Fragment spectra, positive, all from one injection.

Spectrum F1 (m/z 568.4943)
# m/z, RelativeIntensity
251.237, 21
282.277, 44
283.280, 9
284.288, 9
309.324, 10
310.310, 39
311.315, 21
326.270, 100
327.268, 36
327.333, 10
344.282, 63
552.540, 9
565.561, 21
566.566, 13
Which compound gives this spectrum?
Best ion formula, uncertain: C34H66NO5+. This scan alone may not settle the call. RT = 583 s

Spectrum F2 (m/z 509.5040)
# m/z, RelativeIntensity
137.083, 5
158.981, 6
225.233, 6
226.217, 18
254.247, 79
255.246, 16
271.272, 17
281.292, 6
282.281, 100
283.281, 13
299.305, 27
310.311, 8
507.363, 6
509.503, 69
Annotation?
Best ion formula, uncertain: C32H65N2O2+. This scan alone may not settle the call. RT = 581 s

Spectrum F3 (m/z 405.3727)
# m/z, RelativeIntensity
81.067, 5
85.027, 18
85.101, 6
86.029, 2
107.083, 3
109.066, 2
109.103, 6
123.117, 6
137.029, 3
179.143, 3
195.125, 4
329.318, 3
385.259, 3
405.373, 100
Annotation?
Best ion formula, uncertain: C27H49O2+. RT = 578 s

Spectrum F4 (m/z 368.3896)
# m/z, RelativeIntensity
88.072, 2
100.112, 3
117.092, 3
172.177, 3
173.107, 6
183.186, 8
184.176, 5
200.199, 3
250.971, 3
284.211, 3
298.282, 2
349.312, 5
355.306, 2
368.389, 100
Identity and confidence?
Best ion formula, uncertain: C24H50NO+. This scan alone may not settle the call. RT = 572 s

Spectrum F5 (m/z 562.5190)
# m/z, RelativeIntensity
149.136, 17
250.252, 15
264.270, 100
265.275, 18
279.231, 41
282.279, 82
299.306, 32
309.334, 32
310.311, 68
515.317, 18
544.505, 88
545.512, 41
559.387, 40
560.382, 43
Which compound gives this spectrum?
Composition C36H68NO3+; not identified further. RT = 571 s

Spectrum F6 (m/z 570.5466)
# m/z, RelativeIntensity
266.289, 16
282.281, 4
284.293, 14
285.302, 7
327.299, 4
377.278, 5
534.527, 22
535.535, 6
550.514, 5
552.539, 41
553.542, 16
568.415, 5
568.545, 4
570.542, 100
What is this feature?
Composition C35H72NO4+; not identified further. RT = 576 s

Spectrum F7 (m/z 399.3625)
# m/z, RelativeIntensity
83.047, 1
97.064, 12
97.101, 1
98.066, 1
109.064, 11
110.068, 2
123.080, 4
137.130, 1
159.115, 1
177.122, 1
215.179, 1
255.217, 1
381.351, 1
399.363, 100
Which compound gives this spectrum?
Likely formula C28H46O ([M+H]+, ion C28H47O+). Class: Steroids and steroid derivatives. This scan alone may not settle the call. RT = 576 s.
Peaks: 97.064: C6H9O+ | 97.101: C7H13+ | 109.064: C7H9O+ | 123.080: C8H11O+ | 215.179: C16H23+ loss of C12H24O | 381.351: C28H45+ loss of H2O | 399.363: precursor
Ranked candidates for C28H46O [M+H]+: 0.29 CCC(C)CCCC(C)C1CCC2C3CCC4=CC(=O)CCC4(C)C3CCC12C | 0.13 campest-4-en-3-one, CC(C)C(C)CCC(C)C1CCC2C3CCC4=CC(=O)CCC4(C)C3CCC12C | 0.05 CC(C)CCCC(C)C1CCC2C3C(C)CC4=CC(=O)CCC4(C)C3CCC12C | 0.03 CCC(CCCC(C)C)C1CCC2C3CCC4=CC(=O)CCC4(C)C3CCC12C | 0.50 not listed

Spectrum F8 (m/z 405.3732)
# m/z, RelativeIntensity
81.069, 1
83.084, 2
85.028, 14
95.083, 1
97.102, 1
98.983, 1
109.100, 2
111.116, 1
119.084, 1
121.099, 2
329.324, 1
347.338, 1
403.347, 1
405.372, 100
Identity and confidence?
Likely formula C27H48O2 ([M+H]+, ion C27H49O2+). RT = 580 s.
Peaks: 85.028: C4H5O2+ | 109.100: C8H13+ | 111.116: C8H15+ | 119.084: C9H11+ | 405.372: precursor
Ranked candidates for C27H48O2 [M+H]+: 0.15 2-[(Z)-henicos-12-enyl]-6-methyl-2,3-dihydropyran-4-one, CCCCCCCCC=CCCCCCCCCCCCC1CC(=O)C=C(C)O1 | 0.09 2-henicos-20-en-10-yl-6-methyl-2,3-dihydropyran-4-one, C=CCCCCCCCCCC(CCCCCCCCC)C1CC(=O)C=C(C)O1 | 0.05 2-[(E)-henicos-2-enyl]-6-methyl-2,3-dihydropyran-4-one, CCCCCCCCCCCCCCCCCCC=CCC1CC(=O)C=C(C)O1 | 0.05 2-henicos-1-enyl-6-methyl-2,3-dihydropyran-4-one, CCCCCCCCCCCCCCCCCCCC=CC1CC(=O)C=C(C)O1 | 0.66 not listed

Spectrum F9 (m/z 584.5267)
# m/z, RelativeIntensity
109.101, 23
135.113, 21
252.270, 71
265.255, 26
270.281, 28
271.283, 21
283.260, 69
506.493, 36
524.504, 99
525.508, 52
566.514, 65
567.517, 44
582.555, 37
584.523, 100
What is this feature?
Composition C35H70NO5+; not identified further. This scan alone may not settle the call. RT = 575 s

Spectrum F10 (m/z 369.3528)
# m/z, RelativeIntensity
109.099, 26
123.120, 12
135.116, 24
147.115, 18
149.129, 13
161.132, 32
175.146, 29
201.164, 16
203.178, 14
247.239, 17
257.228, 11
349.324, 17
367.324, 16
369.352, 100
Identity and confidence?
Best ion formula, uncertain: C27H45+. RT = 578 s

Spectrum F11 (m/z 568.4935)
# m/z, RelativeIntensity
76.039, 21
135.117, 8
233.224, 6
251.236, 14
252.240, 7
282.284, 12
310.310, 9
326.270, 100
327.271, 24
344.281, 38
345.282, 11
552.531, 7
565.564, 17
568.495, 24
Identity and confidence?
Composition C34H66NO5+; not identified further. This scan alone may not settle the call. RT = 583 s

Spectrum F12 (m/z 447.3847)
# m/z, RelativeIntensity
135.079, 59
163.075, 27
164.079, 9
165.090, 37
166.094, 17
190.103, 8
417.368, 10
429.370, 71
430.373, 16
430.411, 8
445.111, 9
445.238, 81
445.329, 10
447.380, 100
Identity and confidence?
Best ion formula, uncertain: C29H51O3+. RT = 573 s.
Peaks: 135.079: C9H11O+ | 163.075: C10H11O2+ | 165.090: C10H13O2+ | 429.370: C29H49O2+ loss of H2O | 447.380: precursor
Ranked candidates for C29H50O3 [M+H]+: 0.47 Tocopherylquinone, CC1=C(C)C(=O)C(CCC(C)(O)CCCC(C)CCCC(C)CCCC(C)C)=C(C)C1=O | 0.53 not listed

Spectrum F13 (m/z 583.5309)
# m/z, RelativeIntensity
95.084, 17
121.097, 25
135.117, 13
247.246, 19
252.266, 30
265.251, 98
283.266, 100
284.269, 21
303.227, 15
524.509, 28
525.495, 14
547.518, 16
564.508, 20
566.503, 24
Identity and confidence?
Composition C36H71O5+; not identified further. This scan alone may not settle the call. RT = 574 s

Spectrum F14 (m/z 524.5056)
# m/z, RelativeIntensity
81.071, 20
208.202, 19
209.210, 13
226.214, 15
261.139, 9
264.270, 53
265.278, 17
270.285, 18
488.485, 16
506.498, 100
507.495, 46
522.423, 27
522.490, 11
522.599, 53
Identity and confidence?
Composition C33H66NO3+; not identified further. This scan alone may not settle the call. RT = 572 s

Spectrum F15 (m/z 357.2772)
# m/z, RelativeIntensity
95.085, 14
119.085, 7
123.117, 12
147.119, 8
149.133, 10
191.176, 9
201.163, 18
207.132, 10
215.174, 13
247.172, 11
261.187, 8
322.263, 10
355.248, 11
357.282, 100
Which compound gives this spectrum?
By mass alone: 119.085 C9H11+, 95.085 C7H11+. RT = 584 s

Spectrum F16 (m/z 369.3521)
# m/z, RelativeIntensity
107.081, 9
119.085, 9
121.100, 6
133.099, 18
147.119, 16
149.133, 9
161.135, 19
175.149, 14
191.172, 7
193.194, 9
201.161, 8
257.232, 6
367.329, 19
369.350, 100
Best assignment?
Best ion formula, uncertain: C27H45+. RT = 579 s

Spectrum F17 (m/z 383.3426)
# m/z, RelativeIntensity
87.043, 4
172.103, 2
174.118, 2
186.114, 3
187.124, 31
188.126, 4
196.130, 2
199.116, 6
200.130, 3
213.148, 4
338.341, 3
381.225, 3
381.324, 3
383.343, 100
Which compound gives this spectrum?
Best ion formula, uncertain: C26H43N2+. This scan alone may not settle the call. RT = 587 s

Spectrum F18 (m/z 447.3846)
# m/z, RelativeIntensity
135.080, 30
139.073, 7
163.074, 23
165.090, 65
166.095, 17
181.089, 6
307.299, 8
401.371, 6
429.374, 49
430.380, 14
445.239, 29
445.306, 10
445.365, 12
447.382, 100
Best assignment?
Composition C29H51O3+; not identified further. This scan alone may not settle the call. RT = 571 s

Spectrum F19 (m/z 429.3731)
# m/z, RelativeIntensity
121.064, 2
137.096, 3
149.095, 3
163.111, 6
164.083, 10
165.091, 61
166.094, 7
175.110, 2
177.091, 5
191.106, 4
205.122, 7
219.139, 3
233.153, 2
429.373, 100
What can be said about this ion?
Likely formula C29H48O2 ([M+H]+, ion C29H49O2+). RT = 582 s.
Peaks: 137.096: C9H13O+ | 149.095: C10H13O+ | 163.111: C11H15O+ | 164.083: C10H12O2+• | 165.091: C10H13O2+ | 177.091: C11H13O2+ | 191.106: C12H15O2+ | 205.122: C13H17O2+ | 233.153: C15H21O2+ loss of C14H28 | 429.373: precursor
Ranked candidates for C29H48O2 [M+H]+: 0.30 C=C(C)CCCC(C)CCCC(C)CCCC1(C)CCc2c(C)c(O)c(C)c(C)c2O1 | 0.03 C=C(C)C(CCC(C)CCCC(C)C)CCC1(C)CCc2c(C)c(O)c(C)c(C)c2O1 | 0.67 not listed

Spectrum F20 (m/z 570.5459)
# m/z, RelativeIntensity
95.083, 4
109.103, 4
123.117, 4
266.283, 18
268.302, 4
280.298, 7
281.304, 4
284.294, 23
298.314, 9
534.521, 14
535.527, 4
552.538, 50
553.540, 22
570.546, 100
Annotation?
Composition C35H72NO4+; not identified further. This scan alone may not settle the call. RT = 579 s.
Peaks: 123.117: C9H15+ | 266.283: C18H36N+ | 284.294: C18H38NO+ | 534.521: C35H68NO2+ loss of 2 H2O | 570.546: precursor

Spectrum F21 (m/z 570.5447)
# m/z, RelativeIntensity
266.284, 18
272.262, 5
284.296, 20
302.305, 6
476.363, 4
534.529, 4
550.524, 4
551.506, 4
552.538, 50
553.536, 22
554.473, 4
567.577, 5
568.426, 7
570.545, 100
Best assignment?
Best ion formula, uncertain: C35H72NO4+. RT = 574 s

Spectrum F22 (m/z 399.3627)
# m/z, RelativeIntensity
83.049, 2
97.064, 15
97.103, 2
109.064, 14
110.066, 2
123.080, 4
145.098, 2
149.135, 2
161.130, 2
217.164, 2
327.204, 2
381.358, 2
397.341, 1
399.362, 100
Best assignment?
Likely formula C28H46O ([M+H]+, ion C28H47O+). Class: Steroids and steroid derivatives. RT = 575 s.
Peaks: 83.049: C5H7O+ | 97.064: C6H9O+ | 109.064: C7H9O+ | 123.080: C8H11O+ | 399.362: precursor
Ranked candidates for C28H46O [M+H]+: 0.21 CCC(C)CCCC(C)C1CCC2C3CCC4=CC(=O)CCC4(C)C3CCC12C | 0.13 campest-4-en-3-one, CC(C)C(C)CCC(C)C1CCC2C3CCC4=CC(=O)CCC4(C)C3CCC12C | 0.06 CC(C)CCCC(C)C1CCC2C3C(C)CC4=CC(=O)CCC4(C)C3CCC12C | 0.04 CCC(CCCC(C)C)C1CCC2C3CCC4=CC(=O)CCC4(C)C3CCC12C | 0.56 not listed

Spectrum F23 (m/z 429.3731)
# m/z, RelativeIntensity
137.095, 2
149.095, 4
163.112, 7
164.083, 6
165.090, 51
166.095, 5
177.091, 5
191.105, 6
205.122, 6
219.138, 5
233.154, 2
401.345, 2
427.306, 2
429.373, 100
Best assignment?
Likely formula C29H48O2 ([M+H]+, ion C29H49O2+). RT = 580 s.
Peaks: 137.095: C9H13O+ | 149.095: C10H13O+ | 163.112: C11H15O+ | 164.083: C10H12O2+• | 165.090: C10H13O2+ | 177.091: C11H13O2+ | 205.122: C13H17O2+ | 219.138: C14H19O2+ | 429.373: precursor
Ranked candidates for C29H48O2 [M+H]+: 0.30 C=C(C)CCCC(C)CCCC(C)CCCC1(C)CCc2c(C)c(O)c(C)c(C)c2O1 | 0.03 C=C(C)C(CCC(C)CCCC(C)C)CCC1(C)CCc2c(C)c(O)c(C)c(C)c2O1 | 0.67 not listed

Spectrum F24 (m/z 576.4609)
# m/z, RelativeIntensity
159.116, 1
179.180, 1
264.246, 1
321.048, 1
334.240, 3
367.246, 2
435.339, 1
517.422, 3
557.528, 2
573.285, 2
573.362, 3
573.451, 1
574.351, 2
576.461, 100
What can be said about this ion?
Best ion formula, uncertain: C33H63NNaO5+. This ion alone may not settle the call. RT = 573 s

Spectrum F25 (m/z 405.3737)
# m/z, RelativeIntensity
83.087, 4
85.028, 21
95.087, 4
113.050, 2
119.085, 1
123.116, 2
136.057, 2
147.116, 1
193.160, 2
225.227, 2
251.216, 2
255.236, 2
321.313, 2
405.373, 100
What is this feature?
Likely formula C27H48O2 ([M+H]+, ion C27H49O2+). This scan alone may not settle the call. RT = 581 s.
Peaks: 85.028: C4H5O2+ | 119.085: C9H11+ | 123.116: C9H15+ | 147.116: C11H15+ | 405.373: precursor
Ranked candidates for C27H48O2 [M+H]+: 0.12 2-[(Z)-henicos-12-enyl]-6-methyl-2,3-dihydropyran-4-one, CCCCCCCCC=CCCCCCCCCCCCC1CC(=O)C=C(C)O1 | 0.07 2-henicos-20-en-10-yl-6-methyl-2,3-dihydropyran-4-one, C=CCCCCCCCCCC(CCCCCCCCC)C1CC(=O)C=C(C)O1 | 0.04 2-[(E)-henicos-2-enyl]-6-methyl-2,3-dihydropyran-4-one, CCCCCCCCCCCCCCCCCCC=CCC1CC(=O)C=C(C)O1 | 0.04 2-henicos-1-enyl-6-methyl-2,3-dihydropyran-4-one, CCCCCCCCCCCCCCCCCCCC=CC1CC(=O)C=C(C)O1 | 0.73 not listed

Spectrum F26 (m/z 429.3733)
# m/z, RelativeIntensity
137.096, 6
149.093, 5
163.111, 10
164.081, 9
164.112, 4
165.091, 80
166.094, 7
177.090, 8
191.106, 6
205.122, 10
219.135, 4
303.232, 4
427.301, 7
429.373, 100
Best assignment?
Composition C29H49O2+; not identified further. This scan alone may not settle the call. RT = 579 s.
Peaks: 137.096: C9H13O+ | 163.111: C11H15O+ | 165.091: C10H13O2+ | 177.090: C11H13O2+ | 191.106: C12H15O2+ | 205.122: C13H17O2+ | 303.232: C20H31O2+ loss of C9H18 | 429.373: precursor

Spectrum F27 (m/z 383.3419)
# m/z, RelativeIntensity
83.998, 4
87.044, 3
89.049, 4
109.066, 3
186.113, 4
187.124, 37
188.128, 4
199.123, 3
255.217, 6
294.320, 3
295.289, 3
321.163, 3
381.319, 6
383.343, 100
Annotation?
Best ion formula, uncertain: C26H43N2+. This scan alone may not settle the call. RT = 585 s

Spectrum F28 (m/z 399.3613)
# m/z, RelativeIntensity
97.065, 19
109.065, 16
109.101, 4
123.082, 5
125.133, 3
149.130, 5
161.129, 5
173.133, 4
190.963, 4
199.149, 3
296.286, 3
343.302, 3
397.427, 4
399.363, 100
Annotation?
Composition C28H47O+; not identified further. This scan alone may not settle the call. RT = 575 s

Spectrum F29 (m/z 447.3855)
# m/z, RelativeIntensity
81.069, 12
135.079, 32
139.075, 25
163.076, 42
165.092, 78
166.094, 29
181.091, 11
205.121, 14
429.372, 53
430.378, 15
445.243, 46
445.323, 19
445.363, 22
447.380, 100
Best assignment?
By mass alone: 139.075 C8H11O2+, 81.069 C6H9+. RT = 570 s

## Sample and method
Source: Homo sapiens
Acquired on: maXis impact HD
Study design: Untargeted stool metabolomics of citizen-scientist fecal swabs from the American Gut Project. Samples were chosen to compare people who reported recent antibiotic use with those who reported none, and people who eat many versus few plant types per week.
Material: stool (fecal swab)
Extract: 90% ethanol-water
Method: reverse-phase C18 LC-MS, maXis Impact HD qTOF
Dataset: American Gut Phase 1 - Metabolomics
